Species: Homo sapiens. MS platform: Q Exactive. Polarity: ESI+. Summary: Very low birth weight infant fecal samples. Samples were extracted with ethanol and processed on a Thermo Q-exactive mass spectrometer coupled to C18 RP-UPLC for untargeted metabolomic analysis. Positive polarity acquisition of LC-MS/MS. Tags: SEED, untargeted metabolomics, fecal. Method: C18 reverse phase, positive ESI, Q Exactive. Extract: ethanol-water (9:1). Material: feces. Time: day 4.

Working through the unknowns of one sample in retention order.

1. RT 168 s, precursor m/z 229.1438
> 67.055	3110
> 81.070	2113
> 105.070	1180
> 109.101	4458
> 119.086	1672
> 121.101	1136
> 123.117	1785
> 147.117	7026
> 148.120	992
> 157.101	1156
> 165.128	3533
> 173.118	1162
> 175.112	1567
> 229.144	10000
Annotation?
Tentatively the lipid FA 12:2;O2 (C12H20O4, [M+H]+). Estimated probability 0.68.
Fragment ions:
- m/z 229.144 C12H21O4+ precursor
- m/z 175.112 C12H15O+ loss of 3 H2O
- m/z 173.118 C9H17O3+ loss of C3H4O
- m/z 165.128 C11H17O+ loss of CH2O2 + H2O
- m/z 157.101 C12H13+ loss of H8O4
- m/z 147.117 C11H15+ loss of CH6O4
- m/z 123.117 C9H15+
- m/z 121.101 C9H13+
- m/z 119.086 C9H11+
- m/z 109.101 C8H13+
- m/z 105.070 C8H9+
- m/z 81.070 C6H9+
- m/z 67.055 C5H7+

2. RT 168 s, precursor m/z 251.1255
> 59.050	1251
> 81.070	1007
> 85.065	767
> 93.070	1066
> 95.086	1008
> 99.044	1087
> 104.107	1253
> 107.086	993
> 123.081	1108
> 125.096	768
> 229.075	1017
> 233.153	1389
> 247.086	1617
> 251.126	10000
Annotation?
Likely formula C12H20O4 ([M+Na]+, ion C12H20NaO4+). A better scan would help confirm this. Estimated probability 0.80.
Fragment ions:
- m/z 251.126 C12H20NaO4+ precursor
- m/z 125.096 C8H13O+
- m/z 123.081 C8H11O+
- m/z 107.086 C8H11+
- m/z 99.044 C5H7O2+
- m/z 95.086 C7H11+
- m/z 93.070 C7H9+
- m/z 85.065 C5H9O+
- m/z 81.070 C6H9+
- m/z 59.050 C3H7O+

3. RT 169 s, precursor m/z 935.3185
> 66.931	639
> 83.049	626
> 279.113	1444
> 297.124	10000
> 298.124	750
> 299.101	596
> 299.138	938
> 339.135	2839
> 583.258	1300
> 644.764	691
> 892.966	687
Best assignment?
Likely formula C45H50N4O18 ([M+H]+, ion C45H51N4O18+). Estimated probability 0.83.
Fragment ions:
- m/z 339.135 C19H19N2O4+
- m/z 299.138 C17H19N2O3+
- m/z 297.124 C17H17N2O3+
- m/z 279.113 C17H15N2O2+
- m/z 83.049 C5H7O+

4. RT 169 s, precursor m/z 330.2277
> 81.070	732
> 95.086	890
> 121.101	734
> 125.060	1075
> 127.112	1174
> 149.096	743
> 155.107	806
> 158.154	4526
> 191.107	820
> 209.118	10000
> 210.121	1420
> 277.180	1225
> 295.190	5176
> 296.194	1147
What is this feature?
Ion formula C17H32NO5+; adduct and structure open. Estimated probability 0.97.
Fragment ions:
- m/z 295.190 C17H27O4+ loss of H2O + NH3
- m/z 277.180 C17H25O3+ loss of 2 H2O + NH3
- m/z 158.154 C9H20NO+
- m/z 155.107 C9H15O2+
- m/z 149.096 C10H13O+
- m/z 127.112 C8H15O+
- m/z 125.060 C7H9O2+
- m/z 121.101 C9H13+
- m/z 95.086 C7H11+
- m/z 81.070 C6H9+

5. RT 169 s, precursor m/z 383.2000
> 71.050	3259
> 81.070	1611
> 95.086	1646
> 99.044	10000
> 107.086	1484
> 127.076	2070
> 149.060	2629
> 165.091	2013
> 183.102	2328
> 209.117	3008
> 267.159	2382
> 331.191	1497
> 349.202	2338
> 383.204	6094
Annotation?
Fragments with one fitting formula: 107.086 C8H11+, 95.086 C7H11+, 81.070 C6H9+, 71.050 C4H7O+. No confident formula. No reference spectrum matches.

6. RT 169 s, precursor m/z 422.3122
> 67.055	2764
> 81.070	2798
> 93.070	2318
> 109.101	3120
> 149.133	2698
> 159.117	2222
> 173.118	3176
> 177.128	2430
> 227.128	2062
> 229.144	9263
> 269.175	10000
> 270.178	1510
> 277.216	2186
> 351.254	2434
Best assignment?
Ion formula C21H44NO7+; adduct and structure open. Estimated probability 0.97.
Fragment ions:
- m/z 351.254 C21H35O4+ loss of H9NO3
- m/z 277.216 C18H29O2+
- m/z 229.144 C12H21O4+
- m/z 227.128 C12H19O4+
- m/z 177.128 C12H17O+
- m/z 173.118 C9H17O3+
- m/z 159.117 C12H15+
- m/z 149.133 C11H17+
- m/z 109.101 C8H13+
- m/z 93.070 C7H9+
- m/z 81.070 C6H9+
- m/z 67.055 C5H7+

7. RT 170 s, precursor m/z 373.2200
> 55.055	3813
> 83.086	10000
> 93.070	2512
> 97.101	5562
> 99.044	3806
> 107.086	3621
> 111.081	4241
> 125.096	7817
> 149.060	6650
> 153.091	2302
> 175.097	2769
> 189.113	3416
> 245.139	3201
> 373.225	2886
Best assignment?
Ion formula probably C19H33O7+. Estimated probability 0.88.
Fragment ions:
- m/z 373.225 C19H33O7+ precursor
- m/z 245.139 C12H21O5+
- m/z 189.113 C9H17O4+
- m/z 175.097 C8H15O4+
- m/z 153.091 C9H13O2+
- m/z 149.060 C9H9O2+
- m/z 125.096 C8H13O+
- m/z 111.081 C7H11O+
- m/z 107.086 C8H11+
- m/z 99.044 C5H7O2+
- m/z 97.101 C7H13+
- m/z 93.070 C7H9+
- m/z 83.086 C6H11+
- m/z 55.055 C4H7+

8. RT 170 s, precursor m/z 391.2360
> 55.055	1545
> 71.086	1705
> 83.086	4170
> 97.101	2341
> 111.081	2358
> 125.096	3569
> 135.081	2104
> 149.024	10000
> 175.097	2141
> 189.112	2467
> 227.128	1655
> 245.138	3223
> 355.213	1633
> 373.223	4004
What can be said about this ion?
Ion formula probably C19H35O8+.
Fragment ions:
- m/z 373.223 C19H33O7+ loss of H2O
- m/z 355.213 C19H31O6+ loss of 2 H2O
- m/z 245.138 C12H21O5+
- m/z 227.128 C12H19O4+
- m/z 189.112 C9H17O4+
- m/z 175.097 C8H15O4+
- m/z 149.024 C8H5O3+
- m/z 135.081 C9H11O+
- m/z 125.096 C8H13O+
- m/z 111.081 C7H11O+
- m/z 97.101 C7H13+
- m/z 83.086 C6H11+
- m/z 71.086 C5H11+
- m/z 55.055 C4H7+

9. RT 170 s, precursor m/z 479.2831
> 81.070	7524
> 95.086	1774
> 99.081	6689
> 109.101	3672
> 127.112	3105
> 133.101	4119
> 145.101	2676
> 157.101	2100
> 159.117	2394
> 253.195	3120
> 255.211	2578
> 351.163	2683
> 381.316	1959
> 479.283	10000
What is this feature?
Ion formula probably C27H43O5S+. Estimated probability 0.56.
Fragment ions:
- m/z 479.283 C27H43O5S+ precursor
- m/z 381.316 C27H41O+ loss of H2O4S
- m/z 351.163 C19H27O4S+
- m/z 255.211 C19H27+
- m/z 253.195 C19H25+
- m/z 159.117 C12H15+
- m/z 157.101 C12H13+
- m/z 145.101 C11H13+
- m/z 133.101 C10H13+
- m/z 127.112 C8H15O+
- m/z 109.101 C8H13+
- m/z 99.081 C6H11O+
- m/z 95.086 C7H11+
- m/z 81.070 C6H9+

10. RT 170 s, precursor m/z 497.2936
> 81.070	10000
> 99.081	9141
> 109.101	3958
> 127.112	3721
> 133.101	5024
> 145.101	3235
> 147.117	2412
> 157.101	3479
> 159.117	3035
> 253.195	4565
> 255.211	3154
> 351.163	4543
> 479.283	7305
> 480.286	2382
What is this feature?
Neutral losses: H2O to 479.283. Formula candidates: C27H45O6S+, score 0.68; C30H42ClN2O2+, score 0.20. Assuming C27H45O6S+: fragment formulas: 479.283 C27H43O5S+, 351.163 C19H27O4S+, 255.211 C19H27+, 253.195 C19H25+, 159.117 C12H15+, 157.101 C12H13+, 147.117 C11H15+, 145.101 C11H13+, 133.101 C10H13+, 127.112 C8H15O+, 109.101 C8H13+, 99.081 C6H11O+, 81.070 C6H9+. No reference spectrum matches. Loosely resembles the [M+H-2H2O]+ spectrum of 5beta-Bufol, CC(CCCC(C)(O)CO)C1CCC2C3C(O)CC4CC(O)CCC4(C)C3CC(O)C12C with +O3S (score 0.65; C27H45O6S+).

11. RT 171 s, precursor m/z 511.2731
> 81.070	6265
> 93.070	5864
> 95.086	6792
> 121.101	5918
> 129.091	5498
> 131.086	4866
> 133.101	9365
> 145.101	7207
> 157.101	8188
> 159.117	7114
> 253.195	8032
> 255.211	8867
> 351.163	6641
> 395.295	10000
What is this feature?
Likely formula C27H42O7S ([M+H]+, ion C27H43O7S+). Estimated probability 0.86.
Fragment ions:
- m/z 351.163 C19H27O4S+
- m/z 255.211 C19H27+
- m/z 253.195 C19H25+
- m/z 159.117 C12H15+
- m/z 157.101 C12H13+
- m/z 145.101 C11H13+
- m/z 133.101 C10H13+
- m/z 131.086 C10H11+
- m/z 129.091 C7H13O2+
- m/z 121.101 C9H13+
- m/z 95.086 C7H11+
- m/z 93.070 C7H9+
- m/z 81.070 C6H9+

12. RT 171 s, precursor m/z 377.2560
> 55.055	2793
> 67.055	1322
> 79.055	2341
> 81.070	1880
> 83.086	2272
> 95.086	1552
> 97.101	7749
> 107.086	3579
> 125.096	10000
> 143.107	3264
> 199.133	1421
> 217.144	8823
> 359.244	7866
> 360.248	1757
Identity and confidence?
Ion formula probably C19H37O7+. A better scan would help confirm this. Estimated probability 0.72.
Fragment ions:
- m/z 359.244 C19H35O6+ loss of H2O
- m/z 217.144 C11H21O4+
- m/z 199.133 C11H19O3+
- m/z 143.107 C8H15O2+
- m/z 125.096 C8H13O+
- m/z 107.086 C8H11+
- m/z 97.101 C7H13+
- m/z 95.086 C7H11+
- m/z 83.086 C6H11+
- m/z 81.070 C6H9+
- m/z 79.055 C6H7+
- m/z 67.055 C5H7+
- m/z 55.055 C4H7+

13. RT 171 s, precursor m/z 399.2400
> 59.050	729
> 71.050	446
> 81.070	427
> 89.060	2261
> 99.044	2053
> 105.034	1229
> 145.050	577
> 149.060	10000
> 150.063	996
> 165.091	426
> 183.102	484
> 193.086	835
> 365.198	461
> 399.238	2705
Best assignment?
Ion formula probably C21H35O7+. Estimated probability 0.57.
Structure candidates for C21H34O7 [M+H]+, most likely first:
- CCCCOCCOCCOCCOCCOCCOC(=O)c1ccccc1 (0.46)
- none of these (0.54)
Fragment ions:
- m/z 399.238 C21H35O7+ precursor
- m/z 365.198 C20H29O6+ loss of CH6O
- m/z 193.086 C11H13O3+
- m/z 183.102 C10H15O3+
- m/z 165.091 C10H13O2+
- m/z 149.060 C9H9O2+
- m/z 145.050 C6H9O4+
- m/z 105.034 C7H5O+
- m/z 99.044 C5H7O2+
- m/z 89.060 C4H9O2+
- m/z 81.070 C6H9+
- m/z 71.050 C4H7O+
- m/z 59.050 C3H7O+

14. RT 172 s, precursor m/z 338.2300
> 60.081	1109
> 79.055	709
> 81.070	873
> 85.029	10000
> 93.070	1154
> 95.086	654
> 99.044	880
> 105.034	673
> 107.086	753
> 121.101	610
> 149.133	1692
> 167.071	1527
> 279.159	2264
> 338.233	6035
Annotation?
Tentatively the lipid CAR 12:3 (C19H31NO4, [M+H]+). Estimated probability 0.50.
Fragment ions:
- m/z 338.233 C19H32NO4+ precursor
- m/z 279.159 C16H23O4+ loss of C3H9N
- m/z 167.071 C9H11O3+
- m/z 149.133 C11H17+
- m/z 121.101 C9H13+
- m/z 107.086 C8H11+
- m/z 105.034 C7H5O+
- m/z 99.044 C5H7O2+
- m/z 95.086 C7H11+
- m/z 93.070 C7H9+
- m/z 85.029 C4H5O2+
- m/z 81.070 C6H9+
- m/z 79.055 C6H7+
- m/z 60.081 C3H10N+

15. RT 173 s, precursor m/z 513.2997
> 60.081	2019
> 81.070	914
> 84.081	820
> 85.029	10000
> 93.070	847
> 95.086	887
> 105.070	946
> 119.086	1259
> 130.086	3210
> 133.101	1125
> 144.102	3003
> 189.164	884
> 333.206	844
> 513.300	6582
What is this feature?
Fragments with one fitting formula: 133.101 C10H13+, 119.086 C9H11+, 105.070 C8H9+, 95.086 C7H11+, 93.070 C7H9+, 85.029 C4H5O2+, 84.081 C5H10N+, 81.070 C6H9+, 60.081 C3H10N+. Commonly read as 85.029 (the acylcarnitine marker), though other structures fit. Formula candidates: C26H45N2O6S+, score 0.29. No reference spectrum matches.

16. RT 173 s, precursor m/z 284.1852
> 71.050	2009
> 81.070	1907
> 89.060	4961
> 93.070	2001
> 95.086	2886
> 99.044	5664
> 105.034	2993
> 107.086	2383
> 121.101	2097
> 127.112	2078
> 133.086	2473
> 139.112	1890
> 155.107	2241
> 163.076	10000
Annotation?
Ion formula probably C15H26NO4+. Estimated probability 0.80.
Fragment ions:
- m/z 155.107 C9H15O2+
- m/z 139.112 C9H15O+
- m/z 127.112 C8H15O+
- m/z 121.101 C9H13+
- m/z 107.086 C8H11+
- m/z 105.034 C7H5O+
- m/z 99.044 C5H7O2+
- m/z 95.086 C7H11+
- m/z 93.070 C7H9+
- m/z 81.070 C6H9+
- m/z 71.050 C4H7O+

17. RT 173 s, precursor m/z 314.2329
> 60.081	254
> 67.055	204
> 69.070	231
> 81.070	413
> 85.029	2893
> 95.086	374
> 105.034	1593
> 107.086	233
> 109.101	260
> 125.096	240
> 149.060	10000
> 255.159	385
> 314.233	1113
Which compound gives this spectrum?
Ion formula C17H32NO4+; adduct and structure open. A better scan would help confirm this. Estimated probability 0.96.
Fragment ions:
- m/z 314.233 C17H32NO4+ precursor
- m/z 149.060 C9H9O2+
- m/z 105.034 C7H5O+
- m/z 85.029 C4H5O2+
- m/z 81.070 C6H9+

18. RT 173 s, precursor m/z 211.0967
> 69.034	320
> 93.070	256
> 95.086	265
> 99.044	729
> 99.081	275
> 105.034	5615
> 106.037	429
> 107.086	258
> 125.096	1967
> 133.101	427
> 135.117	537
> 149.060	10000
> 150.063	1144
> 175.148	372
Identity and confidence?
Tentatively 2-(2-Hydroxyethoxy)ethyl benzoate, O=C(OCCOCCO)c1ccccc1 or a related isomer (C11H14O4, [M+H]+). Estimated probability 0.52.
Structure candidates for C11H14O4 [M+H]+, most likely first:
- 2-(2-Hydroxyethoxy)ethyl benzoate, O=C(OCCOCCO)c1ccccc1 (0.42)
- none of these (0.58)
Fragment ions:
- m/z 149.060 C9H9O2+ loss of C2H6O2
- m/z 133.101 C10H13+ loss of CH2O4
- m/z 125.096 C8H13O+ loss of C3H2O3
- m/z 105.034 C7H5O+
- m/z 99.044 C5H7O2+

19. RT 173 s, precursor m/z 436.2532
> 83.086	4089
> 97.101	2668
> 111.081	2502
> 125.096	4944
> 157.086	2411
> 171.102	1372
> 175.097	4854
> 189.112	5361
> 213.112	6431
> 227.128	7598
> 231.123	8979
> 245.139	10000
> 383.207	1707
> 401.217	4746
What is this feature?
Ion formula probably C20H38NO9+.
Fragment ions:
- m/z 401.217 C20H33O8+ loss of H2O + NH3
- m/z 383.207 C20H31O7+ loss of 2 H2O + NH3
- m/z 245.139 C12H21O5+
- m/z 231.123 C11H19O5+
- m/z 227.128 C12H19O4+
- m/z 213.112 C11H17O4+
- m/z 189.112 C9H17O4+
- m/z 175.097 C8H15O4+
- m/z 171.102 C9H15O3+
- m/z 157.086 C8H13O3+
- m/z 125.096 C8H13O+
- m/z 111.081 C7H11O+
- m/z 97.101 C7H13+
- m/z 83.086 C6H11+

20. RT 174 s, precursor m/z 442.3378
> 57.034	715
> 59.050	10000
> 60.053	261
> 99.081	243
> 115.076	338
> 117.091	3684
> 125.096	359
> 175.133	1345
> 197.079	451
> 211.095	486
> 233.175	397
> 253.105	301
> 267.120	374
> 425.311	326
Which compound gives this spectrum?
[M+NH4]+ of C21H44O8, probably PPG (7), CC(O)COC(C)COC(C)COC(C)COC(C)COC(C)COC(C)CO. Estimated probability 0.70.
Structure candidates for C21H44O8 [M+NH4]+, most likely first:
- PPG (7), CC(O)COC(C)COC(C)COC(C)COC(C)COC(C)COC(C)CO (0.70)
- CC(O)COCC(C)OCC(C)OCC(C)OCC(C)OCC(C)OCC(C)O (0.05)
- none of these (0.25)
Fragment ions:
- m/z 175.133 C9H19O3+
- m/z 117.091 C6H13O2+
- m/z 59.050 C3H7O+
- m/z 57.034 C3H5O+

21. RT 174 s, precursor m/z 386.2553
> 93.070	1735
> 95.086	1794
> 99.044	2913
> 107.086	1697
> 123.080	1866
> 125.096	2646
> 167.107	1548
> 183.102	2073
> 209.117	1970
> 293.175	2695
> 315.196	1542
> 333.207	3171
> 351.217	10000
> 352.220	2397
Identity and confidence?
Ion formula probably C20H36NO6+. Estimated probability 0.85.
Fragment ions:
- m/z 351.217 C20H31O5+ loss of H2O + NH3
- m/z 333.207 C20H29O4+ loss of 2 H2O + NH3
- m/z 315.196 C20H27O3+ loss of H9NO3
- m/z 293.175 C17H25O4+ loss of C3H11NO2
- m/z 209.117 C12H17O3+
- m/z 183.102 C10H15O3+
- m/z 167.107 C10H15O2+
- m/z 125.096 C8H13O+
- m/z 123.080 C8H11O+
- m/z 107.086 C8H11+
- m/z 99.044 C5H7O2+
- m/z 95.086 C7H11+
- m/z 93.070 C7H9+

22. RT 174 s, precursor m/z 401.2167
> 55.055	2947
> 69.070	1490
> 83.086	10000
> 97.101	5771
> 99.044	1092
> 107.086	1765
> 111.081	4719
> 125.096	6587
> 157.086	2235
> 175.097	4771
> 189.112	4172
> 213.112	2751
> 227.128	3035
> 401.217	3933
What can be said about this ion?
Ion formula probably C20H33O8+. Estimated probability 0.70.
Fragment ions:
- m/z 401.217 C20H33O8+ precursor
- m/z 227.128 C12H19O4+
- m/z 213.112 C11H17O4+
- m/z 189.112 C9H17O4+
- m/z 175.097 C8H15O4+
- m/z 157.086 C8H13O3+
- m/z 125.096 C8H13O+
- m/z 111.081 C7H11O+
- m/z 107.086 C8H11+
- m/z 99.044 C5H7O2+
- m/z 97.101 C7H13+
- m/z 83.086 C6H11+
- m/z 69.070 C5H9+
- m/z 55.055 C4H7+

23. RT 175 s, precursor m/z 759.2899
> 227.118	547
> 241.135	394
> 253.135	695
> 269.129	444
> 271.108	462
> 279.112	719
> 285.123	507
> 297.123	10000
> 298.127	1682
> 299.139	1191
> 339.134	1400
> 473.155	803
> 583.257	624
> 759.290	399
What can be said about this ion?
Likely formula C39H42N4O12 ([M+H]+, ion C39H43N4O12+). Class: Tetrapyrroles and derivatives. Estimated probability 0.88.
Fragment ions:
- m/z 759.290 C39H43N4O12+ precursor
- m/z 583.257 C33H35N4O6+
- m/z 339.134 C19H19N2O4+
- m/z 299.139 C17H19N2O3+
- m/z 297.123 C17H17N2O3+
- m/z 285.123 C16H17N2O3+
- m/z 279.112 C17H15N2O2+
- m/z 271.108 C15H15N2O3+
- m/z 269.129 C16H17N2O2+
- m/z 253.135 C16H17N2O+
- m/z 227.118 C14H15N2O+

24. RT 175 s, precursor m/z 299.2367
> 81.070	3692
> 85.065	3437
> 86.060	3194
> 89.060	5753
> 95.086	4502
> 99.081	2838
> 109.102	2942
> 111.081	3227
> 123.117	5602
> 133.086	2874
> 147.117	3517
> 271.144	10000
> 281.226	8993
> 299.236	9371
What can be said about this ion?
Ion formula probably C21H31O+. Estimated probability 0.86.
Fragment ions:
- m/z 299.236 C21H31O+ precursor
- m/z 281.226 C21H29+ loss of H2O
- m/z 147.117 C11H15+
- m/z 123.117 C9H15+
- m/z 111.081 C7H11O+
- m/z 109.102 C8H13+
- m/z 99.081 C6H11O+
- m/z 95.086 C7H11+
- m/z 85.065 C5H9O+
- m/z 81.070 C6H9+

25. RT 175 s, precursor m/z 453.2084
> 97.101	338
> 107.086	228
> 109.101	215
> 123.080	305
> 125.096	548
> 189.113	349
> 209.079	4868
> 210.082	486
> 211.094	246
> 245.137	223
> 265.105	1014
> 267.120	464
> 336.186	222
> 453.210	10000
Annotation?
Likely formula C21H34O9 ([M+Na]+, ion C21H34NaO9+). Estimated probability 0.88.
Fragment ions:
- m/z 453.210 C21H34NaO9+ precursor
- m/z 267.120 C12H20NaO5+
- m/z 265.105 C12H18NaO5+
- m/z 211.094 C9H16NaO4+
- m/z 209.079 C9H14NaO4+
- m/z 189.113 C9H17O4+
- m/z 125.096 C8H13O+
- m/z 123.080 C8H11O+
- m/z 109.101 C8H13+
- m/z 107.086 C8H11+
- m/z 97.101 C7H13+

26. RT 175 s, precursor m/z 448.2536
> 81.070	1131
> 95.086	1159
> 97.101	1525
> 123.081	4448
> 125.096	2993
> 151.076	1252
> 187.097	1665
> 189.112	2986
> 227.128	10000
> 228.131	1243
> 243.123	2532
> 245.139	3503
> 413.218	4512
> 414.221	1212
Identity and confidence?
Ion formula probably C21H38NO9+.
Fragment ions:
- m/z 413.218 C21H33O8+ loss of H2O + NH3
- m/z 245.139 C12H21O5+
- m/z 243.123 C12H19O5+
- m/z 227.128 C12H19O4+
- m/z 189.112 C9H17O4+
- m/z 187.097 C9H15O4+
- m/z 151.076 C9H11O2+
- m/z 125.096 C8H13O+
- m/z 123.081 C8H11O+
- m/z 97.101 C7H13+
- m/z 95.086 C7H11+
- m/z 81.070 C6H9+

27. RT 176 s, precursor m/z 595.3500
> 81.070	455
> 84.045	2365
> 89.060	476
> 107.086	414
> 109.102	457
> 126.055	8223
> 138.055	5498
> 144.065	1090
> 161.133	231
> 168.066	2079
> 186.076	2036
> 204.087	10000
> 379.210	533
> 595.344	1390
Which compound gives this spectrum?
Fragments with one fitting formula: 144.065 C6H10NO3+, 84.045 C4H6NO+. Commonly read as 84.045 (glutamate or glutamine fragment), though other structures fit. No confident formula. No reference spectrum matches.

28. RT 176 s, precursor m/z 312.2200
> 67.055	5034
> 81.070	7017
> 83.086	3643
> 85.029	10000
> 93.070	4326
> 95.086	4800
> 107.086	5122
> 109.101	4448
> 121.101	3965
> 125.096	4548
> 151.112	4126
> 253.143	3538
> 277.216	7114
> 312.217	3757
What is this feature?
Ion formula probably C17H30NO4+. Estimated probability 0.72.
Fragment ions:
- m/z 312.217 C17H30NO4+ precursor
- m/z 253.143 C14H21O4+ loss of C3H9N
- m/z 151.112 C10H15O+
- m/z 125.096 C8H13O+
- m/z 121.101 C9H13+
- m/z 109.101 C8H13+
- m/z 107.086 C8H11+
- m/z 95.086 C7H11+
- m/z 93.070 C7H9+
- m/z 85.029 C4H5O2+
- m/z 83.086 C6H11+
- m/z 81.070 C6H9+
- m/z 67.055 C5H7+

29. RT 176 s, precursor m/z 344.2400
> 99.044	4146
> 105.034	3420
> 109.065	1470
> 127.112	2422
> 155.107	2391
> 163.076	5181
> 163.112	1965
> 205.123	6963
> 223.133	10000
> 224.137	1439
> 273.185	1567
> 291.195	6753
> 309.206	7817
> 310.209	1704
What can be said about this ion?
No confident formula. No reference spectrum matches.
